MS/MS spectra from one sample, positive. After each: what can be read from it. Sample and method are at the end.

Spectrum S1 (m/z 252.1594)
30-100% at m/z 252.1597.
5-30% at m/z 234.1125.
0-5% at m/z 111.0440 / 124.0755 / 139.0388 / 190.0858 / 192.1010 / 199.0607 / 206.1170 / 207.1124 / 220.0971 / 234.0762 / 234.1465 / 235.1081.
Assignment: Composition C14H22NO3+; not identified further. A better scan would help confirm this. Eluted at 83 s.

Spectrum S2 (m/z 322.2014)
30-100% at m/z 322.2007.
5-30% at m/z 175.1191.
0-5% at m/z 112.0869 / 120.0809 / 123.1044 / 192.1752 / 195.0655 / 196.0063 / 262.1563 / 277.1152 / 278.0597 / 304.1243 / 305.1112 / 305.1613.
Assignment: Best ion formula, uncertain: C18H28NO4+. A better scan would help confirm this. Eluted at 84 s.

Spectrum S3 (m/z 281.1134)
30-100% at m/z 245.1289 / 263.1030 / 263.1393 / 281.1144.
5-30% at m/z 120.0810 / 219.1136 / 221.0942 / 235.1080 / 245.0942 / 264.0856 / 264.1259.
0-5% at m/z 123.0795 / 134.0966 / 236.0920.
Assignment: Best ion formula, uncertain: C13H17N2O5+. Another ion of the same compound would help confirm this. Eluted at 84 s.

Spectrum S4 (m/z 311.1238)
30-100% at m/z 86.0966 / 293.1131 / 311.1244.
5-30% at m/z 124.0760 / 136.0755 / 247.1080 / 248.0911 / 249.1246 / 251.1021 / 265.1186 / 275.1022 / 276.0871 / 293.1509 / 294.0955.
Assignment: Likely formula C14H18N2O6 ([M+H]+, ion C14H19N2O6+). Eluted at 84 s.
Peak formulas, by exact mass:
m/z 311.1244 C14H19N2O6+ (precursor)
m/z 293.1131 C14H17N2O5+
m/z 276.0871 C14H14NO5+
m/z 275.1022 C14H15N2O4+
m/z 265.1186 C13H17N2O4+
m/z 251.1021 C12H15N2O4+
m/z 248.0911 C13H14NO4+
m/z 247.1080 C13H15N2O3+
m/z 136.0755 C8H10NO+
m/z 124.0760 C7H10NO+
m/z 86.0966 C5H12N+

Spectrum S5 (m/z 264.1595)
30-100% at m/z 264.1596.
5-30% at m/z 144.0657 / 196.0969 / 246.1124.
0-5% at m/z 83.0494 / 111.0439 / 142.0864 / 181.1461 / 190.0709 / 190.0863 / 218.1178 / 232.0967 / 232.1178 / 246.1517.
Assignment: Best ion formula, uncertain: C15H22NO3+. Eluted at 86 s.
Peak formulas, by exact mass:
m/z 264.1596 C15H22NO3+ (precursor)
m/z 218.1178 C13H16NO2+
m/z 196.0969 C10H14NO3+
m/z 190.0863 C11H12NO2+
m/z 144.0657 C6H10NO3+
m/z 142.0864 C7H12NO2+
m/z 111.0439 C6H7O2+
m/z 83.0494 C5H7O+

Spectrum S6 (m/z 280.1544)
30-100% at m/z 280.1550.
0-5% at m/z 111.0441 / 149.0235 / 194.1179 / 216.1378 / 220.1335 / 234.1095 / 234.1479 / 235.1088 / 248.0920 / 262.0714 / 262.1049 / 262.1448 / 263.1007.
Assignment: Best ion formula, uncertain: C15H22NO4+. Eluted at 87 s.
Peak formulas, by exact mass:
m/z 280.1550 C15H22NO4+ (precursor)
m/z 262.1448 C15H20NO3+
m/z 220.1335 C13H18NO2+
m/z 216.1378 C14H18NO+
m/z 194.1179 C11H16NO2+
m/z 149.0235 C8H5O3+
m/z 111.0441 C6H7O2+

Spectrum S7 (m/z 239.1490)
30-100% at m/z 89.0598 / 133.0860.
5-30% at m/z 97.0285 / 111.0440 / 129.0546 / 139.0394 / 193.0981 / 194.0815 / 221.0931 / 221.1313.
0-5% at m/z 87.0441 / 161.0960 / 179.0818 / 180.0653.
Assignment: Small ions: 133.0860 C6H13O3+, 89.0598 C4H9O2+. Possible markers: 133.0860 (polyethylene glycol unit), 89.0598 (polyethylene glycol unit). Tentative formulas, best first: C10H23O6+, score 0.48. Eluted at 88 s.

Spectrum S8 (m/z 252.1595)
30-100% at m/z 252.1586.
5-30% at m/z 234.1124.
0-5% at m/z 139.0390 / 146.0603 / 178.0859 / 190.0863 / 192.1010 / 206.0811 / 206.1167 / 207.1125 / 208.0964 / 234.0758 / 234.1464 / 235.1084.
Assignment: Best ion formula, uncertain: C14H22NO3+. A better scan would help confirm this. Eluted at 89 s.

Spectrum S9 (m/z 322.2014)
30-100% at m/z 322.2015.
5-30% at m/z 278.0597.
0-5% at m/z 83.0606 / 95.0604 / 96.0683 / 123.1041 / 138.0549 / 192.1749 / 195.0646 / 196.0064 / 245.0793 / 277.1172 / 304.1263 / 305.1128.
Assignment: Best ion formula, uncertain: C18H28NO4+. A better scan would help confirm this. Eluted at 90 s.

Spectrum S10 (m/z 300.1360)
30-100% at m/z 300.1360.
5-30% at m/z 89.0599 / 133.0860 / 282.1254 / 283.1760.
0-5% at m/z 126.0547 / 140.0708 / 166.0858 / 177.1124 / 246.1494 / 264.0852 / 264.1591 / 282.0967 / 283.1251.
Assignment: Neutral losses: H2O to 282.1254. Small ions: 140.0708 C7H10NO2+, 133.0860 C6H13O3+, 126.0547 C6H8NO2+, 89.0599 C4H9O2+. Possible markers: 133.0860 (polyethylene glycol unit), 89.0599 (polyethylene glycol unit). Tentative formulas, best first: C14H23NO4P+, score 0.72; C15H23ClNO3+, score 0.26. Top candidate: [M+H]+ of C14H22NO4P. Eluted at 91 s.

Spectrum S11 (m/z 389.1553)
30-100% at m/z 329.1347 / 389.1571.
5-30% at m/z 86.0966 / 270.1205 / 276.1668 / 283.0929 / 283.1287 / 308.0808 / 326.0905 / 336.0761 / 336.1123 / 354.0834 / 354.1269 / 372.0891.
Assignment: Best ion formula, uncertain: C16H25N2O9+. A better scan would help confirm this. Eluted at 93 s.

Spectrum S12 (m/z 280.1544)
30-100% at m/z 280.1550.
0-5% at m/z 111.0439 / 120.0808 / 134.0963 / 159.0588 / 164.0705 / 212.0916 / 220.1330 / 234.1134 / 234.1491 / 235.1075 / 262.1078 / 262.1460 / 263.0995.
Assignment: Composition C15H22NO4+; not identified further. Eluted at 93 s.
Peak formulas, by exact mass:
m/z 280.1550 C15H22NO4+ (precursor)
m/z 234.1491 C14H20NO2+
m/z 234.1134 C13H16NO3+
m/z 220.1330 C13H18NO2+
m/z 212.0916 C10H14NO4+
m/z 164.0705 C9H10NO2+
m/z 134.0963 C9H12N+
m/z 120.0808 C8H10N+
m/z 111.0439 C6H7O2+

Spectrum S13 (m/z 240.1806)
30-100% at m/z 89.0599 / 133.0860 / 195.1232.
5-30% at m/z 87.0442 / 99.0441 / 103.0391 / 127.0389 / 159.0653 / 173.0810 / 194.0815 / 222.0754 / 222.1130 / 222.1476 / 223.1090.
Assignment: Likely formula C10H22O5 ([M+NH4]+, ion C10H26NO5+). Class: Organooxygen compounds. Eluted at 94 s.
Peak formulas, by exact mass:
m/z 195.1232 C8H19O5+
m/z 103.0391 C4H7O3+
m/z 99.0441 C5H7O2+
m/z 89.0599 C4H9O2+
m/z 87.0442 C4H7O2+
Candidates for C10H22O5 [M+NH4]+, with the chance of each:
3,6,9,12-Tetraoxatetradecan-1-ol, CCOCCOCCOCCOCCO 0.43
other 0.57

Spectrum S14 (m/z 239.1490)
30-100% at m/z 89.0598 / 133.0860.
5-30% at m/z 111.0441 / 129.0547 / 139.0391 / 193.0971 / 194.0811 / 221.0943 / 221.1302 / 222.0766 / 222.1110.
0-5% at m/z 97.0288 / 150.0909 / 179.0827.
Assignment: Small ions: 133.0860 C6H13O3+, 89.0598 C4H9O2+. Possible markers: 133.0860 (polyethylene glycol unit), 89.0598 (polyethylene glycol unit). Tentative formulas, best first: C10H23O6+, score 0.42. Eluted at 95 s.

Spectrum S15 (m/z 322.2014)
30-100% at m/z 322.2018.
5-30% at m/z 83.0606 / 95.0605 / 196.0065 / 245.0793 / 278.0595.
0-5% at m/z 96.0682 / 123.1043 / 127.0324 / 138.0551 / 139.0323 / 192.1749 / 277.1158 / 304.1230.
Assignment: Best ion formula, uncertain: C18H28NO4+. A better scan would help confirm this. Eluted at 95 s.

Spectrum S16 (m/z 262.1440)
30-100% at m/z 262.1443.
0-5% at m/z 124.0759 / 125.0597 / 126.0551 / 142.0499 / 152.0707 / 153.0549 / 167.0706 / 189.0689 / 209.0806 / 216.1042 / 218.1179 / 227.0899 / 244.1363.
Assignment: Best ion formula, uncertain: C15H20NO3+. Eluted at 96 s.
Peak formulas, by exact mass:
m/z 262.1443 C15H20NO3+ (precursor)
m/z 218.1179 C13H16NO2+
m/z 167.0706 C9H11O3+
m/z 153.0549 C8H9O3+
m/z 152.0707 C8H10NO2+
m/z 142.0499 C6H8NO3+
m/z 126.0551 C6H8NO2+
m/z 125.0597 C7H9O2+
m/z 124.0759 C7H10NO+

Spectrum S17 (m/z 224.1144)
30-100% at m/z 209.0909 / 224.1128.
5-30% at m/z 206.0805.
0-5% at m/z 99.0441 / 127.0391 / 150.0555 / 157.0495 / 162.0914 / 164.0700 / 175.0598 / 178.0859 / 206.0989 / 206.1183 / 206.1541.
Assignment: Not annotated. Eluted at 96 s.

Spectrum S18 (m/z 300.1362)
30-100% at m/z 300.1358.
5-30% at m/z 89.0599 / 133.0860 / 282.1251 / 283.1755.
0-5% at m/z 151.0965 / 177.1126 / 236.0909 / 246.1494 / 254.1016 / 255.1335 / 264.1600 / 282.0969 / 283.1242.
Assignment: Neutral losses: H2O to 282.1251. Small ions: 133.0860 C6H13O3+, 89.0599 C4H9O2+. Possible markers: 133.0860 (polyethylene glycol unit), 89.0599 (polyethylene glycol unit). Tentative formulas, best first: C14H23NO4P+, score 0.76; C15H23ClNO3+, score 0.22. Top candidate: [M+H]+ of C14H22NO4P. Eluted at 97 s.

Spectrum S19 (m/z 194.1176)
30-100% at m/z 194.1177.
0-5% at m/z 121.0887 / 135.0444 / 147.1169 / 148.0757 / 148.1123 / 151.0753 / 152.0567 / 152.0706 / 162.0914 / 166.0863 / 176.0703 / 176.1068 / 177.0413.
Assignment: Likely formula C11H15NO2 ([M+H]+, ion C11H16NO2+). Eluted at 98 s.
Peak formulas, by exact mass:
m/z 194.1177 C11H16NO2+ (precursor)
m/z 176.1068 C11H14NO+
m/z 166.0863 C9H12NO2+
m/z 162.0914 C10H12NO+
m/z 152.0706 C8H10NO2+
m/z 151.0753 C9H11O2+
m/z 148.1123 C10H14N+
m/z 148.0757 C9H10NO+
m/z 135.0444 C8H7O2+
m/z 121.0887 C8H11N+•

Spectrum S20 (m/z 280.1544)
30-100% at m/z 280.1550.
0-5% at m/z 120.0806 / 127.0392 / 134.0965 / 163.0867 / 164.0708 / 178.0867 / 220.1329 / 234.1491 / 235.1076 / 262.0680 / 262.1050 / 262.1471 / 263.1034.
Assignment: Composition C15H22NO4+; not identified further. Eluted at 99 s.
Peak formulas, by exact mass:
m/z 280.1550 C15H22NO4+ (precursor)
m/z 234.1491 C14H20NO2+
m/z 220.1329 C13H18NO2+
m/z 178.0867 C10H12NO2+
m/z 164.0708 C9H10NO2+
m/z 134.0965 C9H12N+
m/z 127.0392 C6H7O3+
m/z 120.0806 C8H10N+

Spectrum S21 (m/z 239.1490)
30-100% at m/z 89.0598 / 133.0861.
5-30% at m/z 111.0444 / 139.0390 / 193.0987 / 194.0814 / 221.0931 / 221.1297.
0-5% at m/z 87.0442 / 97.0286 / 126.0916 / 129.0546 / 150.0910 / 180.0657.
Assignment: Tentative formulas, best first: C10H23O6+, score 0.72. Top candidate: [M+H]+ of C10H22O6. Under C10H23O6+: fragment formulas: 133.0861 C6H13O3+, 129.0546 C6H9O3+, 111.0444 C6H7O2+, 97.0286 C5H5O2+, 89.0598 C4H9O2+, 87.0442 C4H7O2+. Eluted at 100 s.

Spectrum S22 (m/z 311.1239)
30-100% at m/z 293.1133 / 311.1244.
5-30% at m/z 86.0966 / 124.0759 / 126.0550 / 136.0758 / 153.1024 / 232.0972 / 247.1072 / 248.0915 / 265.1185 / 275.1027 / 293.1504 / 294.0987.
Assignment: Likely formula C14H18N2O6 ([M+H]+, ion C14H19N2O6+). Eluted at 101 s.
Peak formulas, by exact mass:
m/z 311.1244 C14H19N2O6+ (precursor)
m/z 293.1133 C14H17N2O5+
m/z 275.1027 C14H15N2O4+
m/z 265.1185 C13H17N2O4+
m/z 248.0915 C13H14NO4+
m/z 247.1072 C13H15N2O3+
m/z 232.0972 C13H14NO3+
m/z 153.1024 C8H13N2O+
m/z 136.0758 C8H10NO+
m/z 126.0550 C6H8NO2+
m/z 124.0759 C7H10NO+
m/z 86.0966 C5H12N+

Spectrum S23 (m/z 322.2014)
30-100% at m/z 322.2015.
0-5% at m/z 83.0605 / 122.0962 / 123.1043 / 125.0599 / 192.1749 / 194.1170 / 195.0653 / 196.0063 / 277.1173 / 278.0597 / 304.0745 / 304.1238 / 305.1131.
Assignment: Best ion formula, uncertain: C18H28NO4+. A better scan would help confirm this. Eluted at 102 s.

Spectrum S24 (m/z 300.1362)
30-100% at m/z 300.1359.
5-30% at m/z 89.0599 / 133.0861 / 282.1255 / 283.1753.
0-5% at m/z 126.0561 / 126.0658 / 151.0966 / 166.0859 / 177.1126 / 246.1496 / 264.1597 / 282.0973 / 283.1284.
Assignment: Neutral losses: H2O to 282.1255. Small ions: 133.0861 C6H13O3+, 89.0599 C4H9O2+. Possible markers: 133.0861 (polyethylene glycol unit), 89.0599 (polyethylene glycol unit). Tentative formulas, best first: C14H23NO4P+, score 0.89; C15H23ClNO3+, score 0.08. Top candidate: [M+H]+ of C14H22NO4P. Eluted at 103 s.

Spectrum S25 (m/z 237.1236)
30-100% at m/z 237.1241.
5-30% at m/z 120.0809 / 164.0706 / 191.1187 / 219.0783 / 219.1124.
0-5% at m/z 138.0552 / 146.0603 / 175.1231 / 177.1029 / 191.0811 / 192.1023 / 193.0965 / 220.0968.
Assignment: Best ion formula, uncertain: C12H17N2O3+. Eluted at 104 s.
Peak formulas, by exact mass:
m/z 237.1241 C12H17N2O3+ (precursor)
m/z 220.0968 C12H14NO3+
m/z 219.1124 C12H15N2O2+
m/z 193.0965 C10H13N2O2+
m/z 192.1023 C11H14NO2+
m/z 191.1187 C11H15N2O+
m/z 191.0811 C10H11N2O2+
m/z 177.1029 C10H13N2O+
m/z 175.1231 C11H15N2+
m/z 164.0706 C9H10NO2+
m/z 146.0603 C9H8NO+
m/z 138.0552 C7H8NO2+
m/z 120.0809 C8H10N+

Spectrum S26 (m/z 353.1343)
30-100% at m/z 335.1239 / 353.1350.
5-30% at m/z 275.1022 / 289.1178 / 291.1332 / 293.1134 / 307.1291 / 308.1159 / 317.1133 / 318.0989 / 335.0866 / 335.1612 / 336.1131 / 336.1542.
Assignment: Best ion formula, uncertain: C16H21N2O7+. Eluted at 105 s.
Peak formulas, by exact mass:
m/z 353.1350 C16H21N2O7+ (precursor)
m/z 335.1239 C16H19N2O6+
m/z 317.1133 C16H17N2O5+
m/z 307.1291 C15H19N2O5+
m/z 293.1134 C14H17N2O5+
m/z 291.1332 C15H19N2O4+
m/z 289.1178 C15H17N2O4+
m/z 275.1022 C14H15N2O4+

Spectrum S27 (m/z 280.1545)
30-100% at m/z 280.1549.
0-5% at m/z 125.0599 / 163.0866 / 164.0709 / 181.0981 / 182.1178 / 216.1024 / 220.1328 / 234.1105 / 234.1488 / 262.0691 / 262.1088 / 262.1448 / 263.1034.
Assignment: Best ion formula, uncertain: C15H22NO4+. Eluted at 105 s.
Peak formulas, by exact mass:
m/z 280.1549 C15H22NO4+ (precursor)
m/z 262.1448 C15H20NO3+
m/z 234.1488 C14H20NO2+
m/z 220.1328 C13H18NO2+
m/z 216.1024 C13H14NO2+
m/z 182.1178 C10H16NO2+
m/z 164.0709 C9H10NO2+
m/z 125.0599 C7H9O2+

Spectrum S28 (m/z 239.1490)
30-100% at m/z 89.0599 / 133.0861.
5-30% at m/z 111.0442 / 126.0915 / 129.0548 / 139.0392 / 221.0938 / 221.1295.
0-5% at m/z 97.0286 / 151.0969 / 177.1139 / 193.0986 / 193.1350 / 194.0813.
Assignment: Tentative formulas, best first: C10H23O6+, score 0.56. Top candidate: [M+H]+ of C10H22O6. Under C10H23O6+: fragments: 133.0861 C6H13O3+, 129.0548 C6H9O3+, 111.0442 C6H7O2+, 97.0286 C5H5O2+, 89.0599 C4H9O2+. Eluted at 107 s.

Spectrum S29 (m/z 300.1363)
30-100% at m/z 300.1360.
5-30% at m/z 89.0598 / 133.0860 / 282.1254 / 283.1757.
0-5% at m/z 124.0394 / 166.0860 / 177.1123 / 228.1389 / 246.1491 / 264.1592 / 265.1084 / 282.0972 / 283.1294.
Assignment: Neutral losses: H2O to 282.1254. Small ions: 133.0860 C6H13O3+, 124.0394 C6H6NO2+, 89.0598 C4H9O2+. Possible markers: 133.0860 (polyethylene glycol unit), 89.0598 (polyethylene glycol unit). Tentative formulas, best first: C14H23NO4P+, score 0.76; C15H23ClNO3+, score 0.22. Top candidate: [M+H]+ of C14H22NO4P. Eluted at 109 s.

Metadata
Source given for the study: Ocean Environmental Samples
Mass spectrometer: Q Exactive
This injection: method: Q Exactive
Title: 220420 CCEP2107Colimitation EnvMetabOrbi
Keywords: Ocean
Accession: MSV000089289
